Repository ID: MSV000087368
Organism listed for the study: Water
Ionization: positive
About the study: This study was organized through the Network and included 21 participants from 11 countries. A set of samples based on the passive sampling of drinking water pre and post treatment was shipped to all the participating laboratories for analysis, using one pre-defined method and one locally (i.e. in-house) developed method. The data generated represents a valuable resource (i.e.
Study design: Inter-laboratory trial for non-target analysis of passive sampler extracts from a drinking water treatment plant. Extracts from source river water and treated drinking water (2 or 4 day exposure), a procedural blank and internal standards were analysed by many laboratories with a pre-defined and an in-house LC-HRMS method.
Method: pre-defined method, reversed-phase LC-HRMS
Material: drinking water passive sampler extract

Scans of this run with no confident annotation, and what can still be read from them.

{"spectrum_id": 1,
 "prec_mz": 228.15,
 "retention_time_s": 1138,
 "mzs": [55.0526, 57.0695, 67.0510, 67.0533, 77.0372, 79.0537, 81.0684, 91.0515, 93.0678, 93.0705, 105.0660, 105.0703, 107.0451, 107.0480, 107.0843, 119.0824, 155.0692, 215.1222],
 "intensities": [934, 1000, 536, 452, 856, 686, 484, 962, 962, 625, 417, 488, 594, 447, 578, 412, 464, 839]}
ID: By mass alone: 105.0703 C8H9+, 57.0695 C4H9+. Formula: undetermined. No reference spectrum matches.

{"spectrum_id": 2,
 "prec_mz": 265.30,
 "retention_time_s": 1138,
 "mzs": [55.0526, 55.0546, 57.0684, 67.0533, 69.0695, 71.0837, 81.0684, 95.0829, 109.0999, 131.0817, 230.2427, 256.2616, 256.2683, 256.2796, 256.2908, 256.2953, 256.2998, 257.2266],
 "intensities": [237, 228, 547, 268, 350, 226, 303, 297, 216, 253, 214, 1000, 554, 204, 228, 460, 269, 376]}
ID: By mass alone: 55.0546 C4H7+. Formula: undetermined. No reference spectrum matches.

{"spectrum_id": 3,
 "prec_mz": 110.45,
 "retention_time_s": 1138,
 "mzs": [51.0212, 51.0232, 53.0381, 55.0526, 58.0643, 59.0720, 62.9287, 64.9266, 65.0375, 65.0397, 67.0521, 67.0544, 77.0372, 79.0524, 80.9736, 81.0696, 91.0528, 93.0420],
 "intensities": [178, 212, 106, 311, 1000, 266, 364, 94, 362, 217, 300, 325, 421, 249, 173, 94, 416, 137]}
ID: Formula: undetermined. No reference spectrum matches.

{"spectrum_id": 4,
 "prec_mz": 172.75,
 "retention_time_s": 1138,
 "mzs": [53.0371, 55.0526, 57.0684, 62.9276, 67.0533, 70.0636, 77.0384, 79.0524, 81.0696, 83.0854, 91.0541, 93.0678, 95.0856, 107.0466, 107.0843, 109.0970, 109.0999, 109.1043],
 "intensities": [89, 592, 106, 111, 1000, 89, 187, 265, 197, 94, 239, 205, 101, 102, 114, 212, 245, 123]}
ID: Formula: undetermined. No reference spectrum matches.

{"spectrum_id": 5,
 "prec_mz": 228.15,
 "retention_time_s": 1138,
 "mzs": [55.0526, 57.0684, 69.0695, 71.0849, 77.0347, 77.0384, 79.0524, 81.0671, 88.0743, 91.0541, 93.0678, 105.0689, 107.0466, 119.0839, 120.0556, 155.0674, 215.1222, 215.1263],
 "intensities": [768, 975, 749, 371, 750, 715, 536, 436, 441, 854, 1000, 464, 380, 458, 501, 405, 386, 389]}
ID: By mass alone: 120.0556 C6H6N3+, 91.0541 C7H7+, 77.0384 C6H5+, 69.0695 C5H9+. Commonly read as 91.0541 (benzyl or tropylium), though other structures fit. Formula: undetermined. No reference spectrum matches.

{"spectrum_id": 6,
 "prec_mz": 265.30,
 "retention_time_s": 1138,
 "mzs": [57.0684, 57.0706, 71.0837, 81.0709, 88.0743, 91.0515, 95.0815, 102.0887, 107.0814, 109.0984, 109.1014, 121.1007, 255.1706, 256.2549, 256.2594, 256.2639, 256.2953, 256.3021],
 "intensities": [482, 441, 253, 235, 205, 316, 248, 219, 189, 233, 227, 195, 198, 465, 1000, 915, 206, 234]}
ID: Formula: undetermined. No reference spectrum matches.

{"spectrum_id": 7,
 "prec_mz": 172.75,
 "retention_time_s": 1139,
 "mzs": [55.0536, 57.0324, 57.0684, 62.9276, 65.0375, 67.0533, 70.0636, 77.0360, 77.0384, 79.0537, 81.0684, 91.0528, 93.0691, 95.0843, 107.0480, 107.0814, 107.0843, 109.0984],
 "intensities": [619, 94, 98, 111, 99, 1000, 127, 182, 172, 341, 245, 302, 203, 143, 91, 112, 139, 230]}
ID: Formula: undetermined. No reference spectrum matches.

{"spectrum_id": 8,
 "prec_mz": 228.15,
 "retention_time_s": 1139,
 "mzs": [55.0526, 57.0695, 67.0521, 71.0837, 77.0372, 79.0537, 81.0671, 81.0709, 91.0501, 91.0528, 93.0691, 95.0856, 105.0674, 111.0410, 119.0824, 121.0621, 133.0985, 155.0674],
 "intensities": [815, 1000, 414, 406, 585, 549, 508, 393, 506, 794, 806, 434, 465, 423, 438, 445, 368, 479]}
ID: By mass alone: 95.0856 C7H11+, 57.0695 C4H9+. Formula: undetermined. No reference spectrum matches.

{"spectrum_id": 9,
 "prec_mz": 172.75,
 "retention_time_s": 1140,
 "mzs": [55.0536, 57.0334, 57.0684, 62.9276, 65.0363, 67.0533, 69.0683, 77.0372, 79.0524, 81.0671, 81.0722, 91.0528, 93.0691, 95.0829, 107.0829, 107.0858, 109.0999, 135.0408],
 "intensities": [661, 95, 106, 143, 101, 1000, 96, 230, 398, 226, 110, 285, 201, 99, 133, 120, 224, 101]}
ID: Formula: undetermined. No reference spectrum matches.

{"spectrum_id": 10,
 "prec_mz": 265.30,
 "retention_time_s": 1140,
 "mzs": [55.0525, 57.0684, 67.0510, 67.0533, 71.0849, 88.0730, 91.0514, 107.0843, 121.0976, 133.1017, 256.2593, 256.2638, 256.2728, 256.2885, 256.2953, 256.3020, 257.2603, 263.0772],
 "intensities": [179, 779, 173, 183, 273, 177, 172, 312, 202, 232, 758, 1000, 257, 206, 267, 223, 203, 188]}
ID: Formula: undetermined. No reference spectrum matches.

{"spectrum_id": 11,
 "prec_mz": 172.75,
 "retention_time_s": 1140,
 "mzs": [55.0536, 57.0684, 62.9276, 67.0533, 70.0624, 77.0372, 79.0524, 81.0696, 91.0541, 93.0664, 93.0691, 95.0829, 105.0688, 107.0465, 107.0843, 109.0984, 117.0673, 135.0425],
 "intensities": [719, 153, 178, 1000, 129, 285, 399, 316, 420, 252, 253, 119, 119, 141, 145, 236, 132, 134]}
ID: Formula: undetermined. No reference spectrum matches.

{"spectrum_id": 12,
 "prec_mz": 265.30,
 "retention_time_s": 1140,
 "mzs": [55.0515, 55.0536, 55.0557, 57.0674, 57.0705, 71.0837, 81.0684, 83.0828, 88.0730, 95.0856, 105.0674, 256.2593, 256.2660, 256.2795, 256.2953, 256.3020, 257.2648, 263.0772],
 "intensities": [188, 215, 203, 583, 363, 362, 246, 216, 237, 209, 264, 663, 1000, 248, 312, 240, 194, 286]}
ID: Formula: undetermined. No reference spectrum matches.

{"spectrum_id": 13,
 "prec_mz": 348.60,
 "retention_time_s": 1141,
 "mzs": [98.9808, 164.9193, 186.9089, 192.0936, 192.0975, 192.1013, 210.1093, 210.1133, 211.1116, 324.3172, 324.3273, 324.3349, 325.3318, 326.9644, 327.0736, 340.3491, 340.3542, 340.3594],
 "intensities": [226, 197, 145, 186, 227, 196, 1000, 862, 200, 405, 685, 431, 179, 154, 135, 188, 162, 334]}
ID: Formula: undetermined. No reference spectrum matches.

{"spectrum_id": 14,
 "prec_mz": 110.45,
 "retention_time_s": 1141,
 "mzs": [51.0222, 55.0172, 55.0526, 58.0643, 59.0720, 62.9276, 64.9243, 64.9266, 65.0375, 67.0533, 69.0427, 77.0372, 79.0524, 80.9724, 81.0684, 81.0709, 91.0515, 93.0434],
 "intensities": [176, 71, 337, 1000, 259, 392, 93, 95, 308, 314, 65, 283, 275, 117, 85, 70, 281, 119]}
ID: Formula: undetermined. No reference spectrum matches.

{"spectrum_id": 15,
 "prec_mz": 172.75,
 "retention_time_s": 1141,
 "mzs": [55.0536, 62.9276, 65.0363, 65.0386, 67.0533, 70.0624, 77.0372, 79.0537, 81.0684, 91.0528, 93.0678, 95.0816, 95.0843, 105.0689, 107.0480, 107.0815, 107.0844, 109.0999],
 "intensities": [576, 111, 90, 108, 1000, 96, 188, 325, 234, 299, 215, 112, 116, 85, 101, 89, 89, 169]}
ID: Formula: undetermined. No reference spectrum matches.

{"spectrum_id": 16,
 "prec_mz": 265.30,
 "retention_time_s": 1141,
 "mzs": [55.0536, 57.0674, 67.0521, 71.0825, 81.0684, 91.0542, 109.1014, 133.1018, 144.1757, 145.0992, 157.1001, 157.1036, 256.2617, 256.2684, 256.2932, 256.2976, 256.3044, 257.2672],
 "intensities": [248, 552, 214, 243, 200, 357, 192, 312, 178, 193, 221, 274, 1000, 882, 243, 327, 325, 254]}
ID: Formula: undetermined. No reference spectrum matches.

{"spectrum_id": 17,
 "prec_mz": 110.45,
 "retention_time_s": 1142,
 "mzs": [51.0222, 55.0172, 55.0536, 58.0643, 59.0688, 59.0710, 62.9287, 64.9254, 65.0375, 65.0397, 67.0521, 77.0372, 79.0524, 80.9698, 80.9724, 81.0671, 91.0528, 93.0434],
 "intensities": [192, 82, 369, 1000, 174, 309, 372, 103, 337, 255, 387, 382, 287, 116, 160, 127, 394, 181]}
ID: Formula: undetermined. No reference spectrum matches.

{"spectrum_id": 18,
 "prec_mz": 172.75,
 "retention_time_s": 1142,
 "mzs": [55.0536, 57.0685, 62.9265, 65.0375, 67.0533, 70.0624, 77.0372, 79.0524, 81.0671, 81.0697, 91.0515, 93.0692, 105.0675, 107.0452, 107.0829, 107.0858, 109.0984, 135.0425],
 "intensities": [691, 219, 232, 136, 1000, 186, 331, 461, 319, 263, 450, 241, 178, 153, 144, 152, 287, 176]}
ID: Formula: undetermined. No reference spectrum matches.

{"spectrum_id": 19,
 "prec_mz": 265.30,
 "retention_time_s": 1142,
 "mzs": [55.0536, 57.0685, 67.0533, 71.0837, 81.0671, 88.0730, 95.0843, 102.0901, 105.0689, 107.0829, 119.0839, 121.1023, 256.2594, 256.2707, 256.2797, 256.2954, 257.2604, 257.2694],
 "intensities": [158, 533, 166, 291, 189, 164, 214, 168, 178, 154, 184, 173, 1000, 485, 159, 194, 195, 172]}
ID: Formula: undetermined. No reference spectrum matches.

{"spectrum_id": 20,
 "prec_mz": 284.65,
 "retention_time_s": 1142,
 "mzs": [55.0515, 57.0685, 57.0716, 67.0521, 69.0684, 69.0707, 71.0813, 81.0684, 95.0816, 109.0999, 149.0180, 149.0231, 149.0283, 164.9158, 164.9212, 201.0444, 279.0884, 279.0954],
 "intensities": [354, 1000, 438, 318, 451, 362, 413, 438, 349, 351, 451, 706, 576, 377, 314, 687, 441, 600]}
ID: Formula: undetermined. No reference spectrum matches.

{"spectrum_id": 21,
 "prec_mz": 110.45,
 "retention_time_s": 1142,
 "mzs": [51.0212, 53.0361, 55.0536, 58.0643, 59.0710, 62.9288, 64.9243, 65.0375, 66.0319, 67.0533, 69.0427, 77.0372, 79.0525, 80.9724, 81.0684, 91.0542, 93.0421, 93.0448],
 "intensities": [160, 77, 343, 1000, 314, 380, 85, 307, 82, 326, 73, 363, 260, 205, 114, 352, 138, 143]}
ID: Formula: undetermined. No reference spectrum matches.

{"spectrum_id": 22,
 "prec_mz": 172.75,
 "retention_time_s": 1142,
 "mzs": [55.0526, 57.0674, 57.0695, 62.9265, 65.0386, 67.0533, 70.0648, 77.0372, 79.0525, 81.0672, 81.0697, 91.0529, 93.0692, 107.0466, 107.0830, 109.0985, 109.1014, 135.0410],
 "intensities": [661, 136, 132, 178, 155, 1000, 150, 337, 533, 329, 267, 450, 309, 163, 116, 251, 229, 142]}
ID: Formula: undetermined. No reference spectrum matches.

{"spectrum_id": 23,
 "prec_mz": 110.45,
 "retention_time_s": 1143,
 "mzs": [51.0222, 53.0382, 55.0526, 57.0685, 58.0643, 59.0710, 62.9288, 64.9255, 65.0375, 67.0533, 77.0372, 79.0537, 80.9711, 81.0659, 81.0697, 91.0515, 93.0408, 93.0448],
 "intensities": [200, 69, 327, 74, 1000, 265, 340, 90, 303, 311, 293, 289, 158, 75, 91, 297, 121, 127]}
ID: Formula: undetermined. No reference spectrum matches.

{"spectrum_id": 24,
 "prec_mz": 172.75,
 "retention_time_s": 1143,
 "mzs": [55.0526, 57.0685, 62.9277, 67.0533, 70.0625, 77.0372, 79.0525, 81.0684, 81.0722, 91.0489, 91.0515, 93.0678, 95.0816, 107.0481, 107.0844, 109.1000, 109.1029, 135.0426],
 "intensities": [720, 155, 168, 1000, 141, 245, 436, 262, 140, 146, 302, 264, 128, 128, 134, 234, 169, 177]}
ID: Formula: undetermined. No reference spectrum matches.

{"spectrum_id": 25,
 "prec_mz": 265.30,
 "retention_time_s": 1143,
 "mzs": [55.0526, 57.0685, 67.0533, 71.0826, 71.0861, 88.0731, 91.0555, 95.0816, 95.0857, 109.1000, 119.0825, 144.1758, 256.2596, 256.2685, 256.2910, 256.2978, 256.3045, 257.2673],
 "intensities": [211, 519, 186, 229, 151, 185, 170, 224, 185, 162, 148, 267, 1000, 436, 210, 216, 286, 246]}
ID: Formula: undetermined. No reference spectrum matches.
